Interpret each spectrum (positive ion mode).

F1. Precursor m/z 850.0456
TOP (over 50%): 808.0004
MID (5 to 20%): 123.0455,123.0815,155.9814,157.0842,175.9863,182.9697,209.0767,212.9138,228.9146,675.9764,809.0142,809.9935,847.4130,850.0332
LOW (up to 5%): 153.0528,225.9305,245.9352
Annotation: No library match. No formula scored well. Precursor loses C3H6 to 808.0004. Small ions: 123.0815 C8H11O+. RT = 594 s

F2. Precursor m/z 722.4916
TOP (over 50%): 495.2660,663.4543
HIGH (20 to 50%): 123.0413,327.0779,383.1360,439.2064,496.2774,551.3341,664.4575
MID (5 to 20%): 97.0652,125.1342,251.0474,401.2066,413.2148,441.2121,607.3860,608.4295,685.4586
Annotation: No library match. No formula scored well. RT = 581 s

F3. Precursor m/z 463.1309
TOP (over 50%): 207.0354,223.0653,225.0437,299.0647,355.0745
HIGH (20 to 50%): 123.0395,191.0010,226.0556,267.0042,281.0549,283.0407,300.0626,461.3650
MID (5 to 20%): 208.0333,250.9677,297.0827,301.0639,357.0648
Annotation: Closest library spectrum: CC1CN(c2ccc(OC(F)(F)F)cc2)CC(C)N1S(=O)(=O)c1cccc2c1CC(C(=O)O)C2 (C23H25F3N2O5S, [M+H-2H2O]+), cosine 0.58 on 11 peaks; too weak to name it. No formula scored well. RT = 408 s

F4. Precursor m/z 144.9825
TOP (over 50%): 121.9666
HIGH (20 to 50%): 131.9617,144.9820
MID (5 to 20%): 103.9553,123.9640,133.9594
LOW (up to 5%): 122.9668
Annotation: Likely inorganic or metal-containing ion. RT = 568 s

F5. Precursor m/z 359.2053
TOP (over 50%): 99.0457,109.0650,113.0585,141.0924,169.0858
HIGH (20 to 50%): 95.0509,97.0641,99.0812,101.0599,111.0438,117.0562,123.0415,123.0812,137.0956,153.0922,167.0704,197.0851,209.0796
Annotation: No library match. No formula scored well. Small ions: 153.0922 C9H13O2+, 123.0812 C8H11O+, 99.0812 C6H11O+. RT = 585 s

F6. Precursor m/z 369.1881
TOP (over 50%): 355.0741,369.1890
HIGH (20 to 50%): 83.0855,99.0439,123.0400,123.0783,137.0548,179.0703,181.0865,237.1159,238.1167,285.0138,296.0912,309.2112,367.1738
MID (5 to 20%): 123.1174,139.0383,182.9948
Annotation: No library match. No formula scored well. Small ions: 123.1174 C9H15+, 83.0855 C6H11+. RT = 481 s

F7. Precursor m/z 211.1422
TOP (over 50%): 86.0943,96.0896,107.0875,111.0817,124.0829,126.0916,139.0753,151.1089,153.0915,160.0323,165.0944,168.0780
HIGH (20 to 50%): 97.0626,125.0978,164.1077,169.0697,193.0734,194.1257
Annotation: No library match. No formula scored well. RT = 539 s

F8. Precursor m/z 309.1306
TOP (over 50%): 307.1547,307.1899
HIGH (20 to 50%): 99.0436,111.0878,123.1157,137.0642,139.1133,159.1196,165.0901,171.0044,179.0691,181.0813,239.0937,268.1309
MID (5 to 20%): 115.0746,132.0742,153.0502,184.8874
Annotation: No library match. No formula scored well. RT = 540 s

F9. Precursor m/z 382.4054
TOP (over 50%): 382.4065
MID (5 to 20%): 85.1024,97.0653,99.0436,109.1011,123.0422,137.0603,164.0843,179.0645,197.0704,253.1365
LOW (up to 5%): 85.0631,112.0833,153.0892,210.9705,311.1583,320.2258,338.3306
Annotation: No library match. No formula scored well. Small ions: 109.1011 C8H13+, 97.0653 C6H9O+. RT = 589 s

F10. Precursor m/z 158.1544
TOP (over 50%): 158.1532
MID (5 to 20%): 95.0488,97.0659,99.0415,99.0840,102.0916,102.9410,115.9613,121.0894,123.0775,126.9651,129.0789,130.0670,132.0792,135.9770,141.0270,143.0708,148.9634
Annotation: Best ion formula, uncertain: C9H20NO+. RT = 572 s

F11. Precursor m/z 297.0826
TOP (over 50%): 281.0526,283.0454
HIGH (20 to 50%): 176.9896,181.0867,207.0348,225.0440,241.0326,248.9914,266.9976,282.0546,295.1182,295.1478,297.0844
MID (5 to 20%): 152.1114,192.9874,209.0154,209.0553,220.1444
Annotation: Best ion formula, uncertain: C12H13F3N2NaO2+. This scan alone may not settle the call. RT = 393 s

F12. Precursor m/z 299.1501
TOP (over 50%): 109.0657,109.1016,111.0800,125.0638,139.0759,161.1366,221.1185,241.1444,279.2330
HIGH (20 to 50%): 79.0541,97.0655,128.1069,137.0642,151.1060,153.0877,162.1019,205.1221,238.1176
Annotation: Best ion formula, uncertain: C15H23O6+. Much of the strong signal is not assigned to this ion. RT = 593 s

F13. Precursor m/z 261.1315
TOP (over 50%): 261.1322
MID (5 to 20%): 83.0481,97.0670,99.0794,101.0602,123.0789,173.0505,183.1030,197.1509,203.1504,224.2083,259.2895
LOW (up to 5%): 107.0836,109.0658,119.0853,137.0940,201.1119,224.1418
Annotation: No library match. No formula scored well. Precursor loses C6H10O5 to 99.0794. Small ions: 119.0853 C9H11+, 109.0658 C7H9O+. RT = 549 s

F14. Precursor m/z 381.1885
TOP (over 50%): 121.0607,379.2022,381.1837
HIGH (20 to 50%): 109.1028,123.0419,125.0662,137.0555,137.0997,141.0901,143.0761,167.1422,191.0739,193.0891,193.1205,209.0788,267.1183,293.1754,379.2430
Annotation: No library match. No formula scored well. RT = 544 s

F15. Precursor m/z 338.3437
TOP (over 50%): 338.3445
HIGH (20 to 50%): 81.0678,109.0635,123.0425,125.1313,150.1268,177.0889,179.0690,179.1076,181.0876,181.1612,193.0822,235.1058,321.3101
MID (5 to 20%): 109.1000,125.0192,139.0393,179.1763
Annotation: Best ion formula, uncertain: C22H44NO+. This scan alone may not settle the call. Much of the strong signal is not assigned to this ion. RT = 515 s

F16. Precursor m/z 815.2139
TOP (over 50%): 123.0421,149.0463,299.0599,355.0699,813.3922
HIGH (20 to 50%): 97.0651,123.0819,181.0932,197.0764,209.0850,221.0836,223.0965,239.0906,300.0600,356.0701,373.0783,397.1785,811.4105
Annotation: Likely siloxane background ion. This scan alone may not settle the call. RT = 559 s

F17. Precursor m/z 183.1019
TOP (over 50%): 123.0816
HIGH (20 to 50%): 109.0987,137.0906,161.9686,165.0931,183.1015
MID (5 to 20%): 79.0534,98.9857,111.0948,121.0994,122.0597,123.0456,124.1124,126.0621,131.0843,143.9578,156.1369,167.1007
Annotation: Best ion formula, uncertain: C10H15O3+. RT = 557 s

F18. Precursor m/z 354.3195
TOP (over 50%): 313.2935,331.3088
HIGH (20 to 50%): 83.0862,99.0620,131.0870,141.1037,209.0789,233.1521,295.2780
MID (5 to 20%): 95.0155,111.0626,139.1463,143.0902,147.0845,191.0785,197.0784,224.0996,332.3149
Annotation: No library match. No formula scored well. Small ions: 83.0862 C6H11+. RT = 455 s

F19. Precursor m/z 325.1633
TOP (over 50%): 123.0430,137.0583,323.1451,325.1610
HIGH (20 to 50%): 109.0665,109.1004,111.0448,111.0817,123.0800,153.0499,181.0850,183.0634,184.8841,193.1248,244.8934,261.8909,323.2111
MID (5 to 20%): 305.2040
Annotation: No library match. No formula scored well. Small ions: 111.0817 C7H11O+, 111.0448 C6H7O2+. RT = 528 s

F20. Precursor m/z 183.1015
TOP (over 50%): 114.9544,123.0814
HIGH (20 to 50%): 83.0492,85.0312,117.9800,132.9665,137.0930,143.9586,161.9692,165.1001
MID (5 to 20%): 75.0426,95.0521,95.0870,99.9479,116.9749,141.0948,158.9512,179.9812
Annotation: The ion is C10H15O3+. Much of the strong signal is not assigned to this ion. RT = 585 s

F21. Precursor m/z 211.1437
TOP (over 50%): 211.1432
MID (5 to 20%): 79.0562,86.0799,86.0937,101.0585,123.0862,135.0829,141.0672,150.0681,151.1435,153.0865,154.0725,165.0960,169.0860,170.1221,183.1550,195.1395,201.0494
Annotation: Best ion formula, uncertain: C11H19N2O2+. This scan alone may not settle the call. RT = 506 s

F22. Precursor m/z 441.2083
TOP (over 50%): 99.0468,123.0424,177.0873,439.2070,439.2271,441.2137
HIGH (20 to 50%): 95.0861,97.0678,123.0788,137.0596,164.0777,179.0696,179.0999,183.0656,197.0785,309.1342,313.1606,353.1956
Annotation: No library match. No formula scored well. Small ions: 95.0861 C7H11+. RT = 553 s

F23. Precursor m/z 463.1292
TOP (over 50%): 207.0341,223.0656,225.0432,281.0498,299.0649
HIGH (20 to 50%): 191.0017,209.0112,282.0518,285.0276,297.0880,355.0835,461.2335
MID (5 to 20%): 227.0264,248.9851,268.9837,300.0566,357.0733,461.3568
Annotation: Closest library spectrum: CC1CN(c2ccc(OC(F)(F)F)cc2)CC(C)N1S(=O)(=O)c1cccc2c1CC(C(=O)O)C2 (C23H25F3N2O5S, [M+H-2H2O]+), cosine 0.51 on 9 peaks; too weak to name it. No formula scored well. RT = 459 s

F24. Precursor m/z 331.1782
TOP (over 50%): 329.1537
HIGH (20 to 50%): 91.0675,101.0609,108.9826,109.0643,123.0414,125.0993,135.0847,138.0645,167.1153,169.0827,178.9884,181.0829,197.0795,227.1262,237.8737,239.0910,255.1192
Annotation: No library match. No formula scored well. Small ions: 101.0609 C5H9O2+. RT = 591 s

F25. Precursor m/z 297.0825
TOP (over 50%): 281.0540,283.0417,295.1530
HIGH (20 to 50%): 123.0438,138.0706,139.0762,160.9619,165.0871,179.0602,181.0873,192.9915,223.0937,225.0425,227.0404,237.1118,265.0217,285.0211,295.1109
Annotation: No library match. No formula scored well. RT = 453 s

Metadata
Sample origin: Eggerthella lenta
Mass spectrometer: maXis
Preparation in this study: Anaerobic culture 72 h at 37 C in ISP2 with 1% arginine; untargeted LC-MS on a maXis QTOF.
Study design: Thirty isolates of Eggerthella lenta and a few related species were grown for 72 h in ISP2 medium with 1% arginine under anaerobic conditions. Each isolate was analysed in triplicate by untargeted LC-MS, with blanks included. The design compares metabolite profiles across strains.
Sample metadata: strain: 16A; time: 72 h; medium: ISP2 with 1% arginine; setting: anaerobic, 37 C; method: maXis
Dataset: UCSF E lenta cultures of 30 isolates
